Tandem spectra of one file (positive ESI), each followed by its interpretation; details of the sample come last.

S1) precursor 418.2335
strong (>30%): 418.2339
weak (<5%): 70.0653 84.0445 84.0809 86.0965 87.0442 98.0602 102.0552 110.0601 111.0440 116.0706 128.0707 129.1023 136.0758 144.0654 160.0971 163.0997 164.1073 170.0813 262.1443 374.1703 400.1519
Low-mass fragments fit 170.0813 C8H12NO3+, 164.1073 C10H14NO+, 160.0971 C7H14NO3+, 144.0654 C6H10NO3+, 136.0758 C8H10NO+, 129.1023 C6H13N2O+, 128.0707 C6H10NO2+, 116.0706 C5H10NO2+, 111.0440 C6H7O2+, 110.0601 C6H8NO+, 102.0552 C4H8NO2+, 98.0602 C5H8NO+, 87.0442 C4H7O2+, 86.0965 C5H12N+, 84.0809 C5H10N+, 84.0445 C4H6NO+, 70.0653 C4H8N+. Formula: undetermined. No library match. RT 409 s.

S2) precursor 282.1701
strong (>30%): 282.1693 [C15H24NO4+ (precursor)]
medium (5-30%): 236.1284 [C13H18NO3+] 264.1217
weak (<5%): 74.0235 [C2H4NO2+] 126.0547 [C6H8NO2+] 136.0618 149.0961 [C10H13O+] 151.0756 [C9H11O2+] 178.0866 [C10H12NO2+] 191.1067 [C12H15O2+] 194.1178 [C11H16NO2+] 217.2308 218.1167 222.1118 [C12H16NO3+] 222.1482 [C13H20NO2+] 224.0919 [C11H14NO4+] 240.1231 [C12H18NO4+] 246.1123 246.1313 264.0864 264.1410 264.1585
C15H24NO4+; most likely C15H23NO4 as [M+H]+. No structure assigned. (p = 0.87). RT 410 s.

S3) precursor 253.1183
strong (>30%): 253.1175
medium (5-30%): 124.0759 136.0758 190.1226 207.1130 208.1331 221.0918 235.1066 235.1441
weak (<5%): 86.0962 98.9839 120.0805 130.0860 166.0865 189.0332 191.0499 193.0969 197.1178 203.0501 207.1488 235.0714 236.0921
C12H17N2O4+; most likely C12H16N2O4 as [M+H]+. No structure assigned. RT 411 s.

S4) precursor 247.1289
strong (>30%): 72.0809 [C4H10N+] 84.0445 [C4H6NO+] 116.0707 [C5H10NO2+] 118.0864 [C5H12NO2+] 176.0918 [C7H14NO4+] 184.0970 [C9H14NO3+] 229.0604 229.0976 229.1171 230.1020 247.1297 [C10H19N2O5+ (precursor)]
medium (5-30%): 86.0964 [C5H12N+] 120.0811 [C8H10N+] 127.0391 [C6H7O3+] 156.0654 [C7H10NO3+] 179.0705 201.1020 203.0811 203.1178 215.1022 [C9H15N2O4+] 219.1125 229.1329
C10H19N2O5+; most likely C10H18N2O5 as [M+H]+. No structure assigned. Likely class: Carboxylic acids and derivatives. (p = 0.82). RT 414 s.
Structure candidates for C10H18N2O5 [M+H]+, most likely first: 32% 2-amino-5-[[(1S)-1-carboxybutyl]amino]-5-oxopentanoic acid, CCCC(NC(=O)CCC(N)C(=O)O)C(=O)O; 25% gamma-glutamylvaline, CC(C)C(NC(=O)CCC(N)C(=O)O)C(=O)O; 43% something else

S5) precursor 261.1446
strong (>30%): 118.0863 [C5H12NO2+] 169.0972 [C8H13N2O2+] 172.0428 211.1079 [C10H15N2O3+] 229.1185 [C10H17N2O4+]
medium (5-30%): 72.0809 [C4H10N+] 84.0444 [C4H6NO+] 86.0965 [C5H12N+] 110.0602 [C6H8NO+] 111.0442 [C6H7O2+] 125.0711 [C6H9N2O+] 128.0706 [C6H10NO2+] 144.0656 [C6H10NO3+] 151.0868 [C8H11N2O+] 152.0707 [C8H10NO2+] 170.0813 [C8H12NO3+] 215.1093 243.1138 243.1345 [C11H19N2O4+] 244.0641 244.1184 [C11H18NO5+] 261.1461 [C11H21N2O5+ (precursor)]
C11H21N2O5+; most likely C11H20N2O5 as [M+H]+. No structure assigned. (p = 0.97). RT 415 s.

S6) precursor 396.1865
strong (>30%): 126.0551 [C6H8NO2+] 138.0551 [C7H8NO2+] 168.0657 [C8H10NO3+] 218.1024 [C9H16NO5+]
medium (5-30%): 83.0492 [C5H7O+] 84.0444 [C4H6NO+] 98.0600 [C5H8NO+] 111.0442 [C6H7O2+] 128.0706 [C6H10NO2+] 140.0708 [C7H10NO2+] 144.0656 [C6H10NO3+] 152.0708 [C8H10NO2+] 158.0815 [C7H12NO3+] 170.0816 [C8H12NO3+] 182.0814 [C9H12NO3+] 186.0763 [C8H12NO4+] 188.0919 [C8H14NO4+] 200.0919 [C9H14NO4+] 204.0868 [C8H14NO5+] 378.1226 378.1272 378.1581
[M+H]+ of C16H29NO10; a weak lead is COC1OC(C)C(OC2OC(CO)C(O)C(OC)C2NC(C)=O)C(O)C1O or something close to it. Likely class: Organooxygen compounds. (p = 0.50). RT 419 s.

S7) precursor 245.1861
strong (>30%): 114.0915 [C6H12NO+ from *C(=O)CCCCCN] 228.1597 [C12H22NO3+] 245.1862 [C12H25N2O3+ (precursor)]
medium (5-30%): 115.0391 [C5H7O3+] 132.1020 [C6H14NO2+ from *NCCCCCC(=O)O] 227.1755 [C12H23N2O2+]
weak (<5%): 72.0809 [C4H10N+ from *CCCCN] 86.0965 [C5H12N+ from *CCCCCN] 96.0809 [C6H10N+] 111.0441 139.0390 144.0657 [C6H10NO3+] 146.0813 199.0868 201.1027 203.1029 217.1339
Likely N-(6-aminohexanoyl)-6-aminohexanoic acid, NCCCCCC(=O)NCCCCCC(=O)O (C12H24N2O3, [M+H]+). Likely class: Fatty Acyls. (p = 0.71). RT 419 s.
Structure candidates for C12H24N2O3 [M+H]+, most likely first: 71% N-(6-aminohexanoyl)-6-aminohexanoic acid, NCCCCCC(=O)NCCCCCC(=O)O; 29% something else

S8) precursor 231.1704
strong (>30%): 86.0965 [C5H12N+]
medium (5-30%): 72.0809 [C4H10N+] 101.0235 [C4H5O3+] 231.1696 [C11H23N2O3+ (precursor)]
weak (<5%): 69.0700 [C5H9+] 111.0441 [C6H7O2+] 185.1649 [C10H21N2O+] 203.0823
[M+H]+ of C11H22N2O3; a weak lead is H-Ile-Val-OH, CCC(C)C(N)C(=O)NC(C(=O)O)C(C)C or something close to it. Likely class: Carboxylic acids and derivatives. (p = 0.55). RT 420 s.
Structure candidates for C11H22N2O3 [M+H]+, most likely first: 50% H-Ile-Val-OH, CCC(C)C(N)C(=O)NC(C(=O)O)C(C)C; 6% Leucylvaline, CC(C)CC(N)C(=O)NC(C(=O)O)C(C)C; 44% something else

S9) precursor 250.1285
strong (>30%): 126.0551 [C6H8NO2+] 158.0814 [C7H12NO3+] 182.0813 [C9H12NO3+] 200.0919 [C9H14NO4+] 218.1025 [C9H16NO5+] 232.0970 250.1275 [C10H20NO6+ (precursor)]
medium (5-30%): 84.0445 [C4H6NO+] 98.0601 [C5H8NO+] 138.0550 [C7H8NO2+] 140.0707 [C7H10NO2+] 141.0547 [C7H9O3+] 168.0656 [C8H10NO3+] 190.0865 200.0705 204.1020 206.1177 218.0810 222.1126 232.1172 [C10H18NO5+] 232.1332 232.1530
C10H20NO6+; most likely C10H19NO6 as [M+H]+. No structure assigned. Likely class: Organooxygen compounds. (p = 0.87). RT 422 s.

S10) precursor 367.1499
strong (>30%): 367.1508 [C17H23N2O7+ (precursor)]
medium (5-30%): 331.1320 349.1055 349.1396 [C17H21N2O6+] 349.1738
weak (<5%): 86.0964 [C5H12N+] 102.0550 [C4H8NO2+] 120.0807 [C8H10N+] 136.0760 [C8H10NO+] 144.0654 [C6H10NO3+] 174.1127 [C8H16NO3+] 175.1161 257.0807 [C15H13O4+] 303.0857 [C16H15O6+] 305.1139 [C15H17N2O5+] 305.1498 [C16H21N2O4+] 307.1291 [C15H19N2O5+] 321.1088 [C15H17N2O6+] 321.1449 [C16H21N2O5+] 332.1126 [C17H18NO6+] 335.1240 [C16H19N2O6+] 350.1242 [C17H20NO7+]
Best ion formula, uncertain: C17H23N2O7+. (p = 0.87). RT 425 s.

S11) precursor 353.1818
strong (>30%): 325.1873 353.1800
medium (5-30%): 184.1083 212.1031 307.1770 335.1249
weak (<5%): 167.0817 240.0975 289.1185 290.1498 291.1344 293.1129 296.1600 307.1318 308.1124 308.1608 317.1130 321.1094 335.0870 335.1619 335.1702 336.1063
Losses from the precursor: CO to 325.1873, CH3NO to 308.1608, CH2O2 to 307.1770. Low-mass fragments fit 167.0817 C8H11N2O2+. Formula: undetermined. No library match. RT 429 s.

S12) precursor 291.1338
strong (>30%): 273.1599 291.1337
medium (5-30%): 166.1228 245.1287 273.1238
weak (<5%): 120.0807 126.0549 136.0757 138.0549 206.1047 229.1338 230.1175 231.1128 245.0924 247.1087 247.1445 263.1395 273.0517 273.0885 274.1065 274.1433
Ion formula C15H19N2O4+; adduct and structure open. RT 433 s.

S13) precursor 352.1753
strong (>30%): 352.1757 [C18H26NO6+ (precursor)]
medium (5-30%): 160.0969 [C7H14NO3+] 320.1714 334.0893 334.1291
weak (<5%): 70.0652 72.0808 84.0807 86.0965 98.0600 128.0708 130.0864 136.0759 142.0863 171.1130 174.1126 [C8H16NO3+] 182.0813 [C9H12NO3+] 292.1552 [C16H22NO4+] 306.0960 334.1440 334.1664 335.1251
Best ion formula, uncertain: C18H26NO6+. This spectrum alone may not be enough to confirm it. (p = 0.62). RT 433 s.

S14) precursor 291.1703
strong (>30%): 273.1237 273.1599 [C16H21N2O2+] 291.1697 [C16H23N2O3+ (precursor)]
medium (5-30%): 229.1340 [C14H17N2O+] 245.1288 [C14H17N2O2+] 247.1080 [C13H15N2O3+] 247.1440 [C14H19N2O2+] 273.0876
weak (<5%): 138.0548 [C7H8NO2+] 166.1229 [C10H16NO+] 202.1223 [C13H16NO+] 229.0977 [C13H13N2O2+] 230.1172 [C14H16NO2+] 231.1133 [C13H15N2O2+] 245.0924 246.1120 [C14H16NO3+] 259.1074 263.1025 263.1386 [C14H19N2O3+] 273.0506 274.1068 274.1433 [C16H20NO3+]
Best ion formula, uncertain: C16H23N2O3+. Another ion of the same compound would help confirm this. (p = 0.84). RT 436 s.

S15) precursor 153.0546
strong (>30%): 107.0856 111.0441 [C6H7O2+] 125.0598 [C7H9O2+] 135.1169 153.0548 [C8H9O3+ (precursor)]
medium (5-30%): 65.0388 [C5H5+] 69.0700 [C5H9+] 79.0542 [C6H7+] 83.0492 [C5H7O+] 93.0336 [C6H5O+] 93.0700 95.0491 [C6H7O+] 95.0856 97.0077 97.0285 [C5H5O2+] 97.0649 [C6H9O+] 109.1013 111.0805 121.0284 [C7H5O2+] 125.0026 125.0962 135.0806
C8H9O3+; most likely C8H8O3 as [M+H]+. No structure assigned. (p = 0.75). RT 436 s.

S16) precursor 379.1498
strong (>30%): 379.1509 [C18H23N2O7+ (precursor)]
medium (5-30%): 120.0808 [C8H10N+] 144.0657 [C6H10NO3+] 161.0921 [C6H13N2O3+] 361.1051 361.1407 [C18H21N2O6+] 361.1783
weak (<5%): 84.0445 [C4H6NO+] 126.0552 [C6H8NO2+] 138.0552 [C7H8NO2+] 168.0658 [C8H10NO3+] 191.1181 [C11H15N2O+] 232.1297 315.0989 315.1351 [C17H19N2O4+] 319.1299 [C16H19N2O5+] 333.1081 [C16H17N2O6+] 333.1447 [C17H21N2O5+] 335.1601 [C17H23N2O5+] 343.1285 [C18H19N2O5+] 347.1252 362.1241 [C18H20NO7+]
Best ion formula, uncertain: C18H23N2O7+. (p = 0.69). RT 437 s.

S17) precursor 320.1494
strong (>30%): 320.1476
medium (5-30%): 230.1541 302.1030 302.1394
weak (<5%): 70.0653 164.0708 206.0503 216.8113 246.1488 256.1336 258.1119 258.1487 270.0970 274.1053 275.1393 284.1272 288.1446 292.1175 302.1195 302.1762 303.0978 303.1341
Losses from the precursor: H2O to 302.1394, 2 H2O to 284.1272, CH2O2 + H2O to 256.1336, C2H2O3 to 246.1488. Low-mass fragments fit 70.0653 C4H8N+. Formula: undetermined. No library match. RT 440 s.

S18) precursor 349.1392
strong (>30%): 349.1398 [C17H21N2O6+ (precursor)]
medium (5-30%): 303.1359 331.1294 [C17H19N2O5+] 331.1648
weak (<5%): 124.0759 [C7H10NO+] 141.0548 [C7H9O3+] 152.0707 [C8H10NO2+] 185.0963 [C13H13O+] 195.0649 [C10H11O4+] 243.1131 [C14H15N2O2+] 244.0973 [C14H14NO3+] 257.0798 271.1082 [C15H15N2O3+] 285.0750 289.1179 [C15H17N2O4+] 303.0981 [C15H15N2O5+] 305.1492 [C16H21N2O4+] 313.1550 317.1134 [C16H17N2O5+] 331.0554 331.0965 332.1128 [C17H18NO6+]
C17H21N2O6+; most likely C17H20N2O6 as [M+H]+. No structure assigned. (p = 0.81). RT 443 s.

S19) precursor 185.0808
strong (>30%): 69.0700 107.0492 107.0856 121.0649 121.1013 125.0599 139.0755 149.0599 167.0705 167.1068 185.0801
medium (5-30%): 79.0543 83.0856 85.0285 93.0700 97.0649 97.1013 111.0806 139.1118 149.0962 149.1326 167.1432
Losses from the precursor: 2 H2O to 149.0599, CH2O2 to 139.0755, C2H4O2 to 125.0599, CH2O2 + H2O to 121.0649. Low-mass fragments fit 167.0705 C9H11O3+, 139.0755 C8H11O2+, 125.0599 C7H9O2+, 121.0649 C8H9O+, 111.0806 C7H11O+, 107.0856 C8H11+, 107.0492 C7H7O+, 97.1013 C7H13+, 97.0649 C6H9O+, 93.0700 C7H9+, 85.0285 C4H5O2+, 83.0856 C6H11+, 79.0543 C6H7+, 69.0700 C5H9+. Formula: undetermined. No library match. RT 444 s.

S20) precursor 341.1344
strong (>30%): 323.1273 341.1340 [C15H21N2O7+ (precursor)]
medium (5-30%): 189.0911 [C12H13O2+] 195.1227 203.0702 [C12H11O3+] 205.0860 [C12H13O3+] 215.1071 [C14H15O2+] 217.0871 [C13H13O3+] 231.1019 [C14H15O3+] 249.0748 259.0604 [C14H11O5+] 259.0962 277.0702 [C14H13O6+] 277.1045 295.0791 295.1294 [C14H19N2O5+] 296.1133 [C14H18NO6+] 305.1022 306.0968 [C15H16NO6+] 323.0742 323.1580 324.1084 [C15H18NO7+]
Best ion formula, uncertain: C15H21N2O7+. Another ion of the same compound would help confirm this. (p = 0.88). RT 449 s.

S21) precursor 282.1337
strong (>30%): 264.1225 [C14H18NO4+] 282.1331 [C14H20NO5+ (precursor)]
medium (5-30%): 197.0448 [C9H9O5+] 204.1016 [C12H14NO2+] 208.1335 [C12H18NO2+] 218.0813 [C12H12NO3+] 218.1174 [C13H16NO2+] 220.0970 [C12H14NO3+] 236.0917 [C12H14NO4+] 236.1279 [C13H18NO3+] 246.0761 246.1129 [C14H16NO3+] 250.0705 250.1073 [C13H16NO4+] 264.0864 264.1566
weak (<5%): 178.0861 [C10H12NO2+] 190.0858 [C11H12NO2+] 192.1015 [C11H14NO2+] 208.0965 [C11H14NO3+] 232.0966 [C13H14NO3+] 265.1184
C14H20NO5+; most likely C14H19NO5 as [M+H]+. No structure assigned. (p = 0.87). RT 450 s.

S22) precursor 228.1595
strong (>30%): 228.1594 [C12H22NO3+ (precursor)]
medium (5-30%): 119.0856 [C9H11+] 133.1012 [C10H13+] 136.1122 [C9H14N+] 154.1227 [C9H16NO+] 210.0763 210.1491 [C12H20NO2+] 210.1683
weak (<5%): 96.0808 [C6H10N+] 97.0842 114.0914 [C6H12NO+] 115.0947 154.0864 [C8H12NO2+] 156.1020 [C8H14NO2+] 168.0658 168.1021 [C9H14NO2+] 178.1225 [C11H16NO+] 182.0813 182.1175 [C10H16NO2+] 196.0606 210.1125 210.1849
C12H22NO3+; most likely C12H21NO3 as [M+H]+. No structure assigned. (p = 0.85). RT 451 s.

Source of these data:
Source given for the study: environmental samples
Preparation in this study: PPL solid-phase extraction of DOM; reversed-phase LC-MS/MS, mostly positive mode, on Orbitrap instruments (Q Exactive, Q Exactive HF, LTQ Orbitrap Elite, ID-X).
Study design: Interlaboratory comparison of LC-MS/MS analysis of marine dissolved organic matter (PPL solid-phase extracted) and algae extracts. Several labs analysed the same sample set: seawater DOM (M), algae extract (A) and algae-DOM mixtures (A5M, A15M, A45M).
Run details: material: algae extract 5% in marine DOM; extract: PPL solid-phase extraction; method: laboratory 24
Project: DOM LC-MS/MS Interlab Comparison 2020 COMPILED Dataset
